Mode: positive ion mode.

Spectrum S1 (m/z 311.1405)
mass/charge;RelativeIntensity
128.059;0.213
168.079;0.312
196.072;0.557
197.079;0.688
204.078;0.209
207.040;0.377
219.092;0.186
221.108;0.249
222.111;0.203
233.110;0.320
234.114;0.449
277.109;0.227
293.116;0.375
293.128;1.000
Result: Formula: undetermined. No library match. RT 844 s.

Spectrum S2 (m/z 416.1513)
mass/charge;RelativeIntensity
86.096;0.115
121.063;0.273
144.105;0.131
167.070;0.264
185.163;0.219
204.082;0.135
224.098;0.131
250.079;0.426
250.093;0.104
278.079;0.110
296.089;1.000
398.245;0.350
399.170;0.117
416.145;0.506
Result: By mass alone: 86.096 C5H12N+. Formula: undetermined. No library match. RT 844 s.

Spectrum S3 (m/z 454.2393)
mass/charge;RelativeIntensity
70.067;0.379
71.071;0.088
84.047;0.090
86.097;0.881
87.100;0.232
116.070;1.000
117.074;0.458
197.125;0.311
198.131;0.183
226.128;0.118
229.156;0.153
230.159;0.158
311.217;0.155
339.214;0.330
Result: By mass alone: 116.070 C5H10NO2+, 86.097 C5H12N+. Formula: undetermined. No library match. RT 844 s.

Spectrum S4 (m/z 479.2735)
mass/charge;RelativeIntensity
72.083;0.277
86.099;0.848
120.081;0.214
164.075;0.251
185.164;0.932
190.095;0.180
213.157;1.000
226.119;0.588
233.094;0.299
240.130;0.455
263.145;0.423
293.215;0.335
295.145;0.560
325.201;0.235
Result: By mass alone: 120.081 C8H10N+. Formula: undetermined. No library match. RT 845 s.

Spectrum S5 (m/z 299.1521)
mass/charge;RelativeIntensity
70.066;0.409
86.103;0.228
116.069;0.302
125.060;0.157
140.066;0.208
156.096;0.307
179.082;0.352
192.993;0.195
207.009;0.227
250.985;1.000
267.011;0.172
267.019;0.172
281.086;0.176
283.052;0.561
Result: By mass alone: 70.066 C4H8N+. Formula: undetermined. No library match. RT 845 s.

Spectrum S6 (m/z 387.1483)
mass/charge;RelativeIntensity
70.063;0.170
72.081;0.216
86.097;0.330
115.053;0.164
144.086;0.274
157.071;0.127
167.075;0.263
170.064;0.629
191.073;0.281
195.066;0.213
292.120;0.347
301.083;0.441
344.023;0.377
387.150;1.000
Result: By mass alone: 86.097 C5H12N+, 72.081 C4H10N+. Formula: undetermined. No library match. RT 845 s.

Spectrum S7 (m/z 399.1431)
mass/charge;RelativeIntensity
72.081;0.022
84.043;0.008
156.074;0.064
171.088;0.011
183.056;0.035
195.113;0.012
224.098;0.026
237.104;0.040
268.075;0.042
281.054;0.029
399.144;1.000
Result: Tentative composition C20H24NaO7+. Another ion of the same compound would help confirm this. RT 845 s.

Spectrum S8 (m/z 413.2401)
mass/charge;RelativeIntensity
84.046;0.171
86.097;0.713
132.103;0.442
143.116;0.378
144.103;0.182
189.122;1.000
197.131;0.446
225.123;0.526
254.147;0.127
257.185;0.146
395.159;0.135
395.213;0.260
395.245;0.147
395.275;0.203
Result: By mass alone: 144.103 C7H14NO2+, 132.103 C6H14NO2+, 86.097 C5H12N+. Formula: undetermined. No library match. RT 845 s.

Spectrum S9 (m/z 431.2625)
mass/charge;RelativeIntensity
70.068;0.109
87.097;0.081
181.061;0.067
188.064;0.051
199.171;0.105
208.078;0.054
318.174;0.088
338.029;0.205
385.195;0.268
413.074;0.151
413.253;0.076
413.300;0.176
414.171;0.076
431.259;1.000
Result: Losses from the precursor: H2O to 413.253. Formula: undetermined. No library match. RT 845 s.

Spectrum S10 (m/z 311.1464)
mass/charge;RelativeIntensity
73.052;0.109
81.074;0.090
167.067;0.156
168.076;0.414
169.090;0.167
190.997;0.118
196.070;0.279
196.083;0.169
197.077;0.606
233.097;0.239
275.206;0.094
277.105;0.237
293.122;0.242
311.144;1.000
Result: Ion formula C19H20NO3+; adduct and structure open. What was isolated is the M+1 isotope of that ion. RT 846 s.

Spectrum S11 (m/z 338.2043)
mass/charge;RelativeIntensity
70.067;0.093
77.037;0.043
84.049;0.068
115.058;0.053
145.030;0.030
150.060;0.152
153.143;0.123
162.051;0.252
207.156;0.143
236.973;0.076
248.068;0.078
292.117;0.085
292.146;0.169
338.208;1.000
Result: Ion formula C15H29N3NaO4+; adduct and structure open. Another ion of the same compound would help confirm this. RT 846 s.

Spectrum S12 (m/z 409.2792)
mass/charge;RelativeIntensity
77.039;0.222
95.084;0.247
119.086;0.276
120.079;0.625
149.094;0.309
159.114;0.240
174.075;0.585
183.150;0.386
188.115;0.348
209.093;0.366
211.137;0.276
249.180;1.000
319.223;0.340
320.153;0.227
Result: By mass alone: 119.086 C9H11+, 77.039 C6H5+. Formula: undetermined. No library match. RT 847 s.

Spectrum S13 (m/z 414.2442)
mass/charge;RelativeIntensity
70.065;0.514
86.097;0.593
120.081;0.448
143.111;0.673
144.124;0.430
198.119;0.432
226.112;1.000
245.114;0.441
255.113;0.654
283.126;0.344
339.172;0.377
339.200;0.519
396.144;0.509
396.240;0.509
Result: By mass alone: 120.081 C8H10N+, 86.097 C5H12N+, 70.065 C4H8N+. Formula: undetermined. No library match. RT 847 s.

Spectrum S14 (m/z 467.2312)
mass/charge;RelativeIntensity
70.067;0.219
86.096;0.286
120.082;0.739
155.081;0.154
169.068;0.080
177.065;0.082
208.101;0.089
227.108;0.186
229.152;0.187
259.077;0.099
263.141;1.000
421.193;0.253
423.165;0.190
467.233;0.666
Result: Losses from the precursor: C2H6O to 421.193. By mass alone: 120.082 C8H10N+, 86.096 C5H12N+. Formula: undetermined. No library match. RT 847 s.

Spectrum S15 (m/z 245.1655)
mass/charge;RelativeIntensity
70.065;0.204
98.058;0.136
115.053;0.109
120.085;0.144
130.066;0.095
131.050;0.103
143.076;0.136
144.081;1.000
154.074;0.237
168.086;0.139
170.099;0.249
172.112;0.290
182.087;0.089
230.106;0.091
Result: Tentative composition C15H21N2O+. Confidence 0.68. RT 848 s.

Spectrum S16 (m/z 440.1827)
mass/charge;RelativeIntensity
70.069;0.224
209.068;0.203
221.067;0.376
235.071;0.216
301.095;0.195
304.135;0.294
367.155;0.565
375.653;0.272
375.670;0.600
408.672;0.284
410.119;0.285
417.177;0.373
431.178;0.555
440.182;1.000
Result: Formula: undetermined. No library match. RT 848 s.

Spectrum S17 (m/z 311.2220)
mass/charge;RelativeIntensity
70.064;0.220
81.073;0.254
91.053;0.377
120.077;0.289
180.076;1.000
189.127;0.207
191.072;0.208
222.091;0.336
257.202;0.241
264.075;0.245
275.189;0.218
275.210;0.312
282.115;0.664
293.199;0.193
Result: By mass alone: 70.064 C4H8N+. Formula: undetermined. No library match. RT 850 s.

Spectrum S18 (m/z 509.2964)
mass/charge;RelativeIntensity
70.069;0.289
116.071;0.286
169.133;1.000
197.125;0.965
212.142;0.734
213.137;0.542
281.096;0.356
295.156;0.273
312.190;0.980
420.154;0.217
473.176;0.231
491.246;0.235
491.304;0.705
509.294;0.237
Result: Ion C23H42N4NaO7+, likely [M+Na]+ of C23H42N4O7; structure open. Another ion of the same compound would help confirm this. Confidence 0.90. RT 850 s.

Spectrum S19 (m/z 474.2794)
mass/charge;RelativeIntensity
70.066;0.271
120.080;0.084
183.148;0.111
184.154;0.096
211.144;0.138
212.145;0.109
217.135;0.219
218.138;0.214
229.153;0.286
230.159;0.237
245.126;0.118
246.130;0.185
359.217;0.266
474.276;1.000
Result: Tentative composition C25H37N4O5+. What was isolated is the M+1 isotope of that ion. RT 853 s.

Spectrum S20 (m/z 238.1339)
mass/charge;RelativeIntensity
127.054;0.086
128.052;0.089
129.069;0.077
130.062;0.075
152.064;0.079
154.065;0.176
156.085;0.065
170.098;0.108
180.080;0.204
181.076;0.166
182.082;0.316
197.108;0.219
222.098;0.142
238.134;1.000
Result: By mass alone: 170.098 C12H12N+, 127.054 C10H7+. Formula: undetermined. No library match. RT 854 s.

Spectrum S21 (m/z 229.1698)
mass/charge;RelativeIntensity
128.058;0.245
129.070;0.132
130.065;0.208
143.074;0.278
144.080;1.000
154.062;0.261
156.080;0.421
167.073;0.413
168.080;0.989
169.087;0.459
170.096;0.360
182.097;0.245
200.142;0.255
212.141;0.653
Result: Ion formula C15H21N2+; adduct and structure open. Another ion of the same compound would help confirm this. RT 856 s.

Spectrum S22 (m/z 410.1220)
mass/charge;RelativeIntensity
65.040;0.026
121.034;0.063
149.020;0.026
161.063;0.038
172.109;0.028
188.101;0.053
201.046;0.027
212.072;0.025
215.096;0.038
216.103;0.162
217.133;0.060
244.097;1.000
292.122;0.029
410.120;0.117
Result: Tentative composition C22H20NO7+. Confidence 0.54. RT 856 s.

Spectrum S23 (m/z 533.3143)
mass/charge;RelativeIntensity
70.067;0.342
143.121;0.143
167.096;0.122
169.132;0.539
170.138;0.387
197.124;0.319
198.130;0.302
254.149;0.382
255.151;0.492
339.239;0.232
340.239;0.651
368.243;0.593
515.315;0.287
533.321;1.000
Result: Ion C27H42N5O6+, likely [M+H]+ of C27H41N5O6; structure open. What was isolated is the M+1 isotope of that ion. Confidence 0.81. RT 856 s.

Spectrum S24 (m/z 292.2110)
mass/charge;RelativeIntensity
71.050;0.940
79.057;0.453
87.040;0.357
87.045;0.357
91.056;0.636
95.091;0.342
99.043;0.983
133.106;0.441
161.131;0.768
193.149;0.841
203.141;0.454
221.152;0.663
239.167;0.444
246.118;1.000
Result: By mass alone: 91.056 C7H7+, 87.045 C4H7O2+, 71.050 C4H7O+. Formula: undetermined. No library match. RT 857 s.

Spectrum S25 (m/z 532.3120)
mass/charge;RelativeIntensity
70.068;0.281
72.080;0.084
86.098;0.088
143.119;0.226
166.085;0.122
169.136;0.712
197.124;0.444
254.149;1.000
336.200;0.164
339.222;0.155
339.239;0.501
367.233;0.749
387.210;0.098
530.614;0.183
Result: Ion C27H42N5O6+, likely [M+H]+ of C27H41N5O6; structure open. Confidence 0.89. RT 858 s.
Structure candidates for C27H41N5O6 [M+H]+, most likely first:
  CCC(C)C(NC(=O)CNC(=O)C(NC(=O)C1CCCN1)C(C)C)C(=O)NC(Cc1ccccc1)C(=O)O (in silico), p=0.07
  CC(C)CC(NC(=O)CNC(=O)C(NC(=O)C1CCCN1)C(C)C)C(=O)NC(Cc1ccccc1)C(=O)O (in silico), p=0.04
  other, p=0.89

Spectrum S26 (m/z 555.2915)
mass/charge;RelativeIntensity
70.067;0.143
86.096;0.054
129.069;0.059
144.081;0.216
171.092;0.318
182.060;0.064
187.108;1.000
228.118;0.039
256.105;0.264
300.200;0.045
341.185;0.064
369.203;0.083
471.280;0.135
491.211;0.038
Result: By mass alone: 144.081 C10H10N+, 86.096 C5H12N+. Formula: undetermined. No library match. RT 858 s.

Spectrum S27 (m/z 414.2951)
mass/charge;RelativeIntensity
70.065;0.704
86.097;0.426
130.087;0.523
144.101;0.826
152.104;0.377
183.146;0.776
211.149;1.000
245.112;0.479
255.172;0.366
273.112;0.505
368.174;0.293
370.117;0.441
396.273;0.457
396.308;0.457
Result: By mass alone: 130.087 C6H12NO2+, 86.097 C5H12N+, 70.065 C4H8N+. Formula: undetermined. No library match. RT 861 s.

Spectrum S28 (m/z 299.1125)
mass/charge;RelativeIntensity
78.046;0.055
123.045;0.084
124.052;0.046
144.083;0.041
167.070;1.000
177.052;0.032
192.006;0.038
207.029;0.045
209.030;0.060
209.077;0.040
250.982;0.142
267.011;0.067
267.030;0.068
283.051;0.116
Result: Losses from the precursor: C5H8O4 to 167.070. Ion C14H19O7+, likely [M+H]+ of C14H18O7; structure open. Confidence 0.78. RT 862 s.

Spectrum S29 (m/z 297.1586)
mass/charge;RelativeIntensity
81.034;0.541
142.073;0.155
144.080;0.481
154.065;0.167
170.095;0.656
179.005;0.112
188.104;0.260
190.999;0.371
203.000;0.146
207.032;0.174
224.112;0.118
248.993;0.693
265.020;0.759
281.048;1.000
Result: By mass alone: 81.034 C5H5O+. Formula: undetermined. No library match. RT 863 s.

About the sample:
Source given for the study: vinegar
Acquired on: Agilent 5977B,  TripleTOF5600
Material: commercial vinegar
Project: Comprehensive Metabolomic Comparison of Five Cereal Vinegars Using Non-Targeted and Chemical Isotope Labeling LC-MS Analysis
